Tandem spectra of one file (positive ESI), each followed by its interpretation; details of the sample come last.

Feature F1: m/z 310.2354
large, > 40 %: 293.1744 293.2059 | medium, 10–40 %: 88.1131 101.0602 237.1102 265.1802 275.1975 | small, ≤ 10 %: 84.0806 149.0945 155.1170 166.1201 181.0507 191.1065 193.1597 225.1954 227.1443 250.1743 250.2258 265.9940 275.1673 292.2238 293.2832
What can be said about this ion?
Neutral losses: H2O + NH3 to 275.1975. Fragments with one fitting formula: 101.0602 C5H9O2+, 88.1131 C5H14N+. No formula scored well. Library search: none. Elutes at 14.1 min.

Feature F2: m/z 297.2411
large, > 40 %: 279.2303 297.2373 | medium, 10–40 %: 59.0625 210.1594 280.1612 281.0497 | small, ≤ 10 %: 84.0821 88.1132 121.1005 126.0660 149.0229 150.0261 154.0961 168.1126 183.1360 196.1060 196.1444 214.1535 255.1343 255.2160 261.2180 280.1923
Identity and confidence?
Neutral losses: H2O to 279.2303. Fragments with one fitting formula: 121.1005 C9H13+. No formula scored well. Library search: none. Elutes at 14.4 min.

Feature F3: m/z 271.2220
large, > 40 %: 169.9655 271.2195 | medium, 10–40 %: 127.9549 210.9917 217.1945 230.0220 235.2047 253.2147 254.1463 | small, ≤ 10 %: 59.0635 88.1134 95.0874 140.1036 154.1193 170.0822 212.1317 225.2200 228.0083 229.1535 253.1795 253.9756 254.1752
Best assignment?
No formula scored well. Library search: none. Elutes at 14.5 min.

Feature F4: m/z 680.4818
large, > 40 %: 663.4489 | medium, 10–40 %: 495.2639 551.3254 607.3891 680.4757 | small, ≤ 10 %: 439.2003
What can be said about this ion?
Likely Tris(2,4-di-tert-butylphenyl)phosphate, CC(C)(C)c1ccc(OP(=O)(Oc2ccc(C(C)(C)C)cc2C(C)(C)C)Oc2ccc(C(C)(C)C)cc2C(C)(C)C)c(C(C)(C)C)c1 or a close isomer (C42H63O4P, [M+NH4]+). Class: Organic phosphoric acids and derivatives. Estimated probability 0.78. Elutes at 14.6 min.
Fragment ions: 495.2639 = C30H40O4P+ | 551.3254 = C34H48O4P+ | 607.3891 = C38H56O4P+ loss of C4H11N | 663.4489 = C42H64O4P+ loss of NH3 | 680.4757 = precursor
Chance of each structure for C42H63O4P [M+NH4]+: Tris(2,4-di-tert-butylphenyl)phosphate, CC(C)(C)c1ccc(OP(=O)(Oc2ccc(C(C)(C)C)cc2C(C)(C)C)Oc2ccc(C(C)(C)C)cc2C(C)(C)C)c(C(C)(C)C)c1, p=0.36 | tris(3,5-ditert-butylphenyl) phosphate, CC(C)(C)c1cc(OP(=O)(Oc2cc(C(C)(C)C)cc(C(C)(C)C)c2)Oc2cc(C(C)(C)C)cc(C(C)(C)C)c2)cc(C(C)(C)C)c1, p=0.04 | not listed, p=0.60

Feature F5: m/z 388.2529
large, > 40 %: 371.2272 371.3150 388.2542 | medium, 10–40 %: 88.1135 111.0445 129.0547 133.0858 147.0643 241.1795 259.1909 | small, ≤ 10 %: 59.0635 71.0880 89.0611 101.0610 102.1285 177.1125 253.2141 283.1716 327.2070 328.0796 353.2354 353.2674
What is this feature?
Likely Octaethylene glycol, OCCOCCOCCOCCOCCOCCOCCOCCO or a close isomer (C16H34O9, [M+NH4]+). Estimated probability 0.73. Elutes at 14.7 min.
Fragment ions: 111.0445 = C6H7O2+ | 129.0547 = C6H9O3+ | 133.0858 = C6H13O3+ | 147.0643 = C6H11O4+ | 177.1125 = C8H17O4+ | 241.1795 = C14H25O3+ | 259.1909 = C14H27O4+ | 371.2272 = C16H35O9+ loss of NH3 | 388.2542 = precursor
Chance of each structure for C16H34O9 [M+NH4]+: Octaethylene glycol, OCCOCCOCCOCCOCCOCCOCCOCCO, p=0.37 | not listed, p=0.63

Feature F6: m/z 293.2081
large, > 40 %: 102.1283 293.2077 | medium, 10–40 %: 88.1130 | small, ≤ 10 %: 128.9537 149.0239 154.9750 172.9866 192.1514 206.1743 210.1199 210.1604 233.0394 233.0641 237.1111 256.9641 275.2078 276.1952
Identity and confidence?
Fragments with one fitting formula: 102.1283 C6H16N+, 88.1130 C5H14N+. No formula scored well. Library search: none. Elutes at 15.0 min.

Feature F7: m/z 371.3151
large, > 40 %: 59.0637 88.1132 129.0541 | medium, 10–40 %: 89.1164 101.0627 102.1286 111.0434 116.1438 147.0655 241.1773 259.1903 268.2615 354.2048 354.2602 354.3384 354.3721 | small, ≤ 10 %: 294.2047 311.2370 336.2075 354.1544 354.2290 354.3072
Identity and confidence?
Fragments with one fitting formula: 116.1438 C7H18N+, 102.1286 C6H16N+. No formula scored well. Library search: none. Elutes at 15.1 min.

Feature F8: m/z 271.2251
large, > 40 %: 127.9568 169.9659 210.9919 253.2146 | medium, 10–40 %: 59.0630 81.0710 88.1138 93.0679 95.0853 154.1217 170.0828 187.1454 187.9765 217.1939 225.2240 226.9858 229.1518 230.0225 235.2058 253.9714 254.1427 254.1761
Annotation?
Neutral losses: H2O to 253.2146, 3 H2O to 217.1939. Fragments with one fitting formula: 95.0853 C7H11+. No formula scored well. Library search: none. Elutes at 15.1 min.

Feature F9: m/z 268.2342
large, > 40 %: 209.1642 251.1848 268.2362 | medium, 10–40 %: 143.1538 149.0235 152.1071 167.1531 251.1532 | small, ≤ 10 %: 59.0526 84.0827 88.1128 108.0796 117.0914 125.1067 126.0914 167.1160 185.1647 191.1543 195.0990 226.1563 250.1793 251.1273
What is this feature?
Fragments with one fitting formula: 143.1538 C8H19N2+. No formula scored well. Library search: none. Elutes at 15.2 min.

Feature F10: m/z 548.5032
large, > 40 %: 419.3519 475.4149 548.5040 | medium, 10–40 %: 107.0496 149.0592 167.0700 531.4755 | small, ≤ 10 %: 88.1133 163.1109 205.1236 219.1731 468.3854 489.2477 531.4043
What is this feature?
Likely Irganox 1076, CCCCCCCCCCCCCCCCCCOC(=O)CCc1cc(C(C)(C)C)c(O)c(C(C)(C)C)c1 or a close isomer (C35H62O3, [M+NH4]+). Class: Fatty Acyls. Estimated probability 0.87. Elutes at 15.7 min.
Fragment ions: 107.0496 = C7H7O+ | 149.0592 = C9H9O2+ | 163.1109 = C11H15O+ | 167.0700 = C9H11O3+ | 419.3519 = C27H47O3+ | 475.4149 = C31H55O3+ loss of C4H11N | 531.4755 = C35H63O3+ loss of NH3 | 548.5040 = precursor
Chance of each structure for C35H62O3 [M+NH4]+: Irganox 1076, CCCCCCCCCCCCCCCCCCOC(=O)CCc1cc(C(C)(C)C)c(O)c(C(C)(C)C)c1, p=0.39 | octadecyl 3-(2,3-ditert-butyl-4-hydroxyphenyl)propanoate, CCCCCCCCCCCCCCCCCCOC(=O)CCc1ccc(O)c(C(C)(C)C)c1C(C)(C)C, p=0.03 | not listed, p=0.58

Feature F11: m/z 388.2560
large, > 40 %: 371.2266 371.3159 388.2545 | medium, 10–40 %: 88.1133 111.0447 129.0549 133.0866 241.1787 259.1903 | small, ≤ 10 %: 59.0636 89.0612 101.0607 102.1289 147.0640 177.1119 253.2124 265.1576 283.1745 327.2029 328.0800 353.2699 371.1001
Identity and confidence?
Likely Octaethylene glycol, OCCOCCOCCOCCOCCOCCOCCOCCO or a close isomer (C16H34O9, [M+NH4]+). Estimated probability 0.73. Elutes at 15.8 min.
Fragment ions: 101.0607 = C5H9O2+ | 111.0447 = C6H7O2+ | 129.0549 = C6H9O3+ | 133.0866 = C6H13O3+ | 147.0640 = C6H11O4+ | 177.1119 = C8H17O4+ | 241.1787 = C14H25O3+ | 259.1903 = C14H27O4+ | 371.2266 = C16H35O9+ loss of NH3 | 388.2545 = precursor
Chance of each structure for C16H34O9 [M+NH4]+: Octaethylene glycol, OCCOCCOCCOCCOCCOCCOCCOCCO, p=0.37 | not listed, p=0.63

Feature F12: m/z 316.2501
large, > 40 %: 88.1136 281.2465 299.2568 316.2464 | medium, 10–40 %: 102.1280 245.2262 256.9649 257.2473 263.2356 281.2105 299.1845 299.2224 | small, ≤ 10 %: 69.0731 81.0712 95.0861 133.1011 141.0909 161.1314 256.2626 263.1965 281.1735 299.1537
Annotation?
Best ion formula, uncertain: C17H34NO4+. Much of the strong signal is not assigned to this ion. Elutes at 16.0 min.

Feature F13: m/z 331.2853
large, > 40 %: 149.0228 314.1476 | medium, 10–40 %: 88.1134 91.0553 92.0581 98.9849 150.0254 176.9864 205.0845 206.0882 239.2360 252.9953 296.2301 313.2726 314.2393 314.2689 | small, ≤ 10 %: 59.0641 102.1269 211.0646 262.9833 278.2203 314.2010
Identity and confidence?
The ion is C19H39O4+. Elutes at 16.1 min.

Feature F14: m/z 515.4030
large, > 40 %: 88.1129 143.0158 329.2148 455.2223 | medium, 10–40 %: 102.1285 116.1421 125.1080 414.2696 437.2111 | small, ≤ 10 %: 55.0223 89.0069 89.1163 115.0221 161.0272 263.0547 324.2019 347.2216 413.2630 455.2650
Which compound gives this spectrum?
Fragments with one fitting formula: 125.1080 C7H13N2+, 102.1285 C6H16N+, 88.1129 C5H14N+. No formula scored well. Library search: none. Elutes at 16.1 min.

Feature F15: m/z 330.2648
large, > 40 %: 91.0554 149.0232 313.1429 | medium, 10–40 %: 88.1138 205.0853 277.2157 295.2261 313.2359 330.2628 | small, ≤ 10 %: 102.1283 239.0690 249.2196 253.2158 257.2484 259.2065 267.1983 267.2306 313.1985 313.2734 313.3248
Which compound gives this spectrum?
The ion is C18H36NO4+. Elutes at 16.2 min.

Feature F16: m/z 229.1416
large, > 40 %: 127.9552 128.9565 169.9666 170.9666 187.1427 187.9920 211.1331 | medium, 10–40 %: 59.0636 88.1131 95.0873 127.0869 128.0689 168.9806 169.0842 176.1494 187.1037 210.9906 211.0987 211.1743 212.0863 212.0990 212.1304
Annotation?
Fragments with one fitting formula: 88.1131 C5H14N+. No formula scored well. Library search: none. Elutes at 16.3 min.

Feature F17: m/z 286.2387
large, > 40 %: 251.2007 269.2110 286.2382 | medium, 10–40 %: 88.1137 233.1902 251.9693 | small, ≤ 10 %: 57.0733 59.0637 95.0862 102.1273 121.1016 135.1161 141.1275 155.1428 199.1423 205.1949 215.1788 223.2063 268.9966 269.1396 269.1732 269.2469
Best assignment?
Best ion formula, uncertain: C16H32NO3+. Estimated probability 0.80. Elutes at 16.4 min.
Fragment ions: 121.1016 = C9H13+ | 141.1275 = C9H17O+ | 155.1428 = C10H19O+ | 205.1949 = C15H25+ loss of CH7NO3 | 215.1788 = C16H23+ loss of H9NO3 | 223.2063 = C15H27O+ loss of CH5NO2 | 233.1902 = C16H25O+ loss of 2 H2O + NH3 | 251.2007 = C16H27O2+ loss of H2O + NH3 | 269.2110 = C16H29O3+ loss of NH3 | 286.2382 = precursor

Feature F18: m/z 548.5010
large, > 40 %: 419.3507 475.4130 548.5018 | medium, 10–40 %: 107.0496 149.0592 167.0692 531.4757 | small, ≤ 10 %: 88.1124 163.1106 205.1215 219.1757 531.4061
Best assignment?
Likely Irganox 1076, CCCCCCCCCCCCCCCCCCOC(=O)CCc1cc(C(C)(C)C)c(O)c(C(C)(C)C)c1 or a close isomer (C35H62O3, [M+NH4]+). Class: Fatty Acyls. Estimated probability 0.87. Elutes at 17.1 min.
Fragment ions: 107.0496 = C7H7O+ | 149.0592 = C9H9O2+ | 163.1106 = C11H15O+ | 167.0692 = C9H11O3+ | 205.1215 = C13H17O2+ | 419.3507 = C27H47O3+ | 475.4130 = C31H55O3+ loss of C4H11N | 531.4757 = C35H63O3+ loss of NH3 | 548.5018 = precursor
Chance of each structure for C35H62O3 [M+NH4]+: Irganox 1076, CCCCCCCCCCCCCCCCCCOC(=O)CCc1cc(C(C)(C)C)c(O)c(C(C)(C)C)c1, p=0.39 | octadecyl 3-(2,3-ditert-butyl-4-hydroxyphenyl)propanoate, CCCCCCCCCCCCCCCCCCOC(=O)CCc1ccc(O)c(C(C)(C)C)c1C(C)(C)C, p=0.03 | not listed, p=0.58

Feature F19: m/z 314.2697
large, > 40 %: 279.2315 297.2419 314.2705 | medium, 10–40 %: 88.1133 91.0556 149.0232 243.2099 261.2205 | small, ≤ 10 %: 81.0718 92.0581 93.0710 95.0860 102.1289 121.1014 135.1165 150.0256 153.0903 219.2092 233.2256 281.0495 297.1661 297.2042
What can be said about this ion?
Ion C18H36NO3+, likely [M+NH4]+ of C18H32O3; structure open. Estimated probability 0.85. Elutes at 17.3 min.
Fragment ions: 95.0860 = C7H11+ | 121.1014 = C9H13+ | 135.1165 = C10H15+ | 153.0903 = C9H13O2+ | 219.2092 = C16H27+ loss of C2H9NO3 | 233.2256 = C17H29+ loss of CH7NO3 | 243.2099 = C18H27+ loss of H9NO3 | 261.2205 = C18H29O+ loss of 2 H2O + NH3 | 279.2315 = C18H31O2+ loss of H2O + NH3 | 297.2419 = C18H33O3+ loss of NH3 | 314.2705 = precursor

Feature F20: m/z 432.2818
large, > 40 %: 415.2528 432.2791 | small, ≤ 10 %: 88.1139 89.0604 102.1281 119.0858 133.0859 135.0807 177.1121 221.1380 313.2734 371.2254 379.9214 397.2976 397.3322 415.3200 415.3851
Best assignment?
Fragments with one fitting formula: 119.0858 C9H11+, 102.1281 C6H16N+, 89.0604 C4H9O2+. No formula scored well. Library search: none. Elutes at 17.6 min.

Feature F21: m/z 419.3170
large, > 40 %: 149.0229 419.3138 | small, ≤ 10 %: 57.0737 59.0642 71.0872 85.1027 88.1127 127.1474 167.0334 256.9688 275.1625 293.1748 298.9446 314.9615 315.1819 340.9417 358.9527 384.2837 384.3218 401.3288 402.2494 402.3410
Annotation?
Fragments with one fitting formula: 127.1474 C9H19+, 88.1127 C5H14N+. No formula scored well. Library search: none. Elutes at 17.6 min.

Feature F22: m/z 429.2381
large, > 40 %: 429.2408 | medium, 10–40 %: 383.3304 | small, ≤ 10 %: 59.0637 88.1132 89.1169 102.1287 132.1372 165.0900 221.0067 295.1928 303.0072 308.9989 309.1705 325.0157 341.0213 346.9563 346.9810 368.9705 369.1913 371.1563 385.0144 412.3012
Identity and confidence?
Fragments with one fitting formula: 132.1372 C7H18NO+, 102.1287 C6H16N+. No formula scored well. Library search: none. Elutes at 17.7 min.

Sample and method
Source: Homo sapiens
Study design: Glioblastoma stem-like cells (GSC 8-11) were transduced with lentiviral shRNA against ACADM (two hairpins) or a scrambled control to see how lipid levels change when ACADM is knocked down. Each sample was split into four replicates for lipidomics.
Material: cultured cells
Genotype: ACADM knockdown (shACADM6)
Strain: GSC 8-11
Data set: Metabolomics Workbench ST000819 - GNPS - Looking for changes in lipid levels with knock out of ACADM (shACADM) (part II)
